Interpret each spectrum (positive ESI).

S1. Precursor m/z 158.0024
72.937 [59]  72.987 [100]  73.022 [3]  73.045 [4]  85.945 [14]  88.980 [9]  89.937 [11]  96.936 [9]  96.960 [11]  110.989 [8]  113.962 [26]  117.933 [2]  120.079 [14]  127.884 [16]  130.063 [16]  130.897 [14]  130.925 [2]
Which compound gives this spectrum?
Reads as inorganic or metal-containing ion. Confidence 0.65. Retention 4.1 min.

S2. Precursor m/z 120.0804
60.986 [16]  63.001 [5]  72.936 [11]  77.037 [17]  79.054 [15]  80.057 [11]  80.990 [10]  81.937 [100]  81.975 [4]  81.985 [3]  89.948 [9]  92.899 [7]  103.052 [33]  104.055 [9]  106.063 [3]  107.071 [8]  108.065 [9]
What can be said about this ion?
The ion is C8H10N+. A better scan would help confirm this. Much of the strong signal is not assigned to this ion. Retention 4.1 min.

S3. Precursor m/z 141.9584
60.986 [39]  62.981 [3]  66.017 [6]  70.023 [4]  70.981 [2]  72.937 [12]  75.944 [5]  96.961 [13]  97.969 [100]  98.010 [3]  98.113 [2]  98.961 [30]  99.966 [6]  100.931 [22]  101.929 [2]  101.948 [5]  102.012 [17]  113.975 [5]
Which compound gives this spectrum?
Reads as inorganic or metal-containing ion. Confidence 0.80. Retention 4.1 min.

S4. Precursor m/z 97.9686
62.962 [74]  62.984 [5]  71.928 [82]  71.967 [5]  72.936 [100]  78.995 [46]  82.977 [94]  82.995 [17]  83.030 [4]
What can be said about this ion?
Reads as inorganic or metal-containing ion. A better scan would help confirm this. Confidence 0.78. Retention 4.2 min.

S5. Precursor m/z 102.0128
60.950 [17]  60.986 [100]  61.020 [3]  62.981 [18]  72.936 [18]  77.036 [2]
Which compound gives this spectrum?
Reads as inorganic or metal-containing ion. A better scan would help confirm this. Confidence 0.70. Retention 4.2 min.

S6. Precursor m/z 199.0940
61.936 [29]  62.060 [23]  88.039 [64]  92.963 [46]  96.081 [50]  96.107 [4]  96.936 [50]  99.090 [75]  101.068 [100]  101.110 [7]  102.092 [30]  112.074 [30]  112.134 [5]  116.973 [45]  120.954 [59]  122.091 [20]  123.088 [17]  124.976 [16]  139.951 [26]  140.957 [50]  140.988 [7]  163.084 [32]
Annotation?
Fragments with one fitting formula: 62.060 C2H8NO+. Formula: undetermined. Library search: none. Retention 4.2 min.

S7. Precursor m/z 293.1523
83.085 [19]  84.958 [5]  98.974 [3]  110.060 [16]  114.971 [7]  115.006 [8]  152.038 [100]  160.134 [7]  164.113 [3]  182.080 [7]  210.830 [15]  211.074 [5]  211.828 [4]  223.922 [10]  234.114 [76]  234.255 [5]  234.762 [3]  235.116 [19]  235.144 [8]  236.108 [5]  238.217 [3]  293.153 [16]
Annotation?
Tentative composition C12H25N2O4S+. Confidence 0.52. Retention 4.2 min.
Peak assignments: 293.153 = C12H25N2O4S+ (precursor); 211.074 = C6H15N2O4S+ loss of C6H10; 182.080 = C9H12NO3+; 160.134 = C8H18NO2+; 152.038 = C4H10NO3S+; 110.060 = C6H8NO+; 83.085 = C6H11+

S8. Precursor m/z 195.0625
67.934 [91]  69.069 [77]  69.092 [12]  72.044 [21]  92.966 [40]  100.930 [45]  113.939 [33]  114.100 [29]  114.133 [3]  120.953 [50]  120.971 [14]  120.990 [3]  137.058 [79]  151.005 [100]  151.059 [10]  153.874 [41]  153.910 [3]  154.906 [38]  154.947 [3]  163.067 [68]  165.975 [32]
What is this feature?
Fragments with one fitting formula: 72.044 C3H6NO+, 69.069 C5H9+. Formula: undetermined. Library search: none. Retention 4.2 min.

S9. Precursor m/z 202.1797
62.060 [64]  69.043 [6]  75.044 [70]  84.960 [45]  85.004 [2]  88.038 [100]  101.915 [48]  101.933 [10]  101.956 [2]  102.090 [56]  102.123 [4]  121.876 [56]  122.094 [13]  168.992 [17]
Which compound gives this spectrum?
Tentative composition C11H24NO2+. Retention 4.3 min.

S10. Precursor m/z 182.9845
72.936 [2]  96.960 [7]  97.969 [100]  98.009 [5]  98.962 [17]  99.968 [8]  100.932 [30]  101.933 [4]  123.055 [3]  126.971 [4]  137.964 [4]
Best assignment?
Reads as inorganic or metal-containing ion. Confidence 0.80. Retention 4.3 min.

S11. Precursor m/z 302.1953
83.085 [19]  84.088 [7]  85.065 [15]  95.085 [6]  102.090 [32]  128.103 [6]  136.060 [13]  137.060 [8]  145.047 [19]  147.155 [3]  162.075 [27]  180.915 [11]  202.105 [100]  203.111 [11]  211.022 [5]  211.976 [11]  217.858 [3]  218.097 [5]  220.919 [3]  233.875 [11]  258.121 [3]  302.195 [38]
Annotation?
Tentative composition C15H28NO5+. A better scan would help confirm this. Much of the strong signal is not assigned to this ion. Retention 4.3 min.

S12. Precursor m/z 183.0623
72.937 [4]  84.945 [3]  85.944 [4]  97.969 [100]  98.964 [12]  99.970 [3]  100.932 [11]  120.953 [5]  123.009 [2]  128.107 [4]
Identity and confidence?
Reads as inorganic or metal-containing ion. Confidence 0.80. Retention 4.3 min.

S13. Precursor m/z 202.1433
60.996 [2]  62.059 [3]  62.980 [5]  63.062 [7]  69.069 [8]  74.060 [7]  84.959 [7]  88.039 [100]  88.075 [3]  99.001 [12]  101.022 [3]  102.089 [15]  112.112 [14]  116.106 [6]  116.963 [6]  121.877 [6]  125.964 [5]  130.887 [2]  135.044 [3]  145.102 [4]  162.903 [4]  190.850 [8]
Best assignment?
C10H20NO3+; most likely C10H19NO3 as [M+H]+. No structure assigned. Class: Carboxylic acids and derivatives. Confidence 0.81. Retention 4.3 min.
Peak assignments: 116.106 = C6H14NO+ loss of C4H6O2; 112.112 = C7H14N+ loss of C3H6O3; 88.039 = C3H6NO2+; 74.060 = C3H8NO+; 69.069 = C5H9+

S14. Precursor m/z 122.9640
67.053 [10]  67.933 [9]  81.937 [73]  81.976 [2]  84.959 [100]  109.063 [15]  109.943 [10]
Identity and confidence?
Reads as inorganic or metal-containing ion. Confidence 0.80. Retention 4.4 min.

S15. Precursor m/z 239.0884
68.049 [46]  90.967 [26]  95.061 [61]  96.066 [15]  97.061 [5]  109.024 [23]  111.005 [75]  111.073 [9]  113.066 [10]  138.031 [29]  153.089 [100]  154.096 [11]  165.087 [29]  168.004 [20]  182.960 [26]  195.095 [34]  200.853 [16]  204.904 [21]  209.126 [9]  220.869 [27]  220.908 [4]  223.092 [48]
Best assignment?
Neutral losses: C2H2O3 to 165.087, C3H2O3 to 153.089. Fragments with one fitting formula: 68.049 C4H6N+. Formula: undetermined. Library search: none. Retention 4.5 min.

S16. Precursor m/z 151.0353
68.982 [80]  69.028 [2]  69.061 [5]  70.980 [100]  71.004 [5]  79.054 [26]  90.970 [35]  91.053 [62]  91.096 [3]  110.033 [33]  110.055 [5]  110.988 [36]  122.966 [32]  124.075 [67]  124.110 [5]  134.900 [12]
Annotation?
Fragments with one fitting formula: 79.054 C6H7+. Formula: undetermined. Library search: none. Retention 4.5 min.

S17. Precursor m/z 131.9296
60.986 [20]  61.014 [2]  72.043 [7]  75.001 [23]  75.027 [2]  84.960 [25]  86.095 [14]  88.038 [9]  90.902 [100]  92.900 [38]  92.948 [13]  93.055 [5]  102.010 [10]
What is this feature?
Reads as inorganic or metal-containing ion. Confidence 0.80. Retention 4.5 min.

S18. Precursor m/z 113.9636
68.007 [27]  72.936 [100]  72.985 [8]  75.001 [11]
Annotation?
Reads as inorganic or metal-containing ion. A better scan would help confirm this. Confidence 0.78. Retention 4.5 min.

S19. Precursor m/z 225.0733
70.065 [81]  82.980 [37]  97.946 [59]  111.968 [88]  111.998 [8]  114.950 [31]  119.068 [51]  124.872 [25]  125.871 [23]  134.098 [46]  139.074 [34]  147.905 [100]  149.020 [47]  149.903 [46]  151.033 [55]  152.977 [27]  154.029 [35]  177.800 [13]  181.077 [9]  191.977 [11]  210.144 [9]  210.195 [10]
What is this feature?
Neutral losses: C3H2O3 to 139.074. Fragments with one fitting formula: 70.065 C4H8N+. Possible markers: 70.065 (proline immonium). Formula: undetermined. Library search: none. Retention 4.6 min.

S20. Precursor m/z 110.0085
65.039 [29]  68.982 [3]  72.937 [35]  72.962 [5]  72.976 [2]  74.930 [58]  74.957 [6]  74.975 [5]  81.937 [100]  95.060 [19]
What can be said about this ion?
Reads as inorganic or metal-containing ion. Confidence 0.65. Retention 4.6 min.

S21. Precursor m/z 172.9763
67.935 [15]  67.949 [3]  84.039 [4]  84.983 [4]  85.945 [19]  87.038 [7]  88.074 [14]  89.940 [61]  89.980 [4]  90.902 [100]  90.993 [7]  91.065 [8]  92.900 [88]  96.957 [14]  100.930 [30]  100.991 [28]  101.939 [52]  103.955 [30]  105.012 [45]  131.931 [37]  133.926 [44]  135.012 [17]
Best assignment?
Reads as inorganic or metal-containing ion. Confidence 0.65. Retention 4.6 min.

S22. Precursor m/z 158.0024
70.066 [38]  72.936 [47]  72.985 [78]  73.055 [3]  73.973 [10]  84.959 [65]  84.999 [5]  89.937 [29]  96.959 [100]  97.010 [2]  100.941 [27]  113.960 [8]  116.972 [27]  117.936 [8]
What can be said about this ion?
Reads as inorganic or metal-containing ion. Confidence 0.80. Retention 4.6 min.

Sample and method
Organism or sample type: Homo sapiens
Instrument: 6540 Q-TOF LC/MS
Material: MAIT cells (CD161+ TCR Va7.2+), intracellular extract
Treatment: unstimulated control
Time: 16 h
Title: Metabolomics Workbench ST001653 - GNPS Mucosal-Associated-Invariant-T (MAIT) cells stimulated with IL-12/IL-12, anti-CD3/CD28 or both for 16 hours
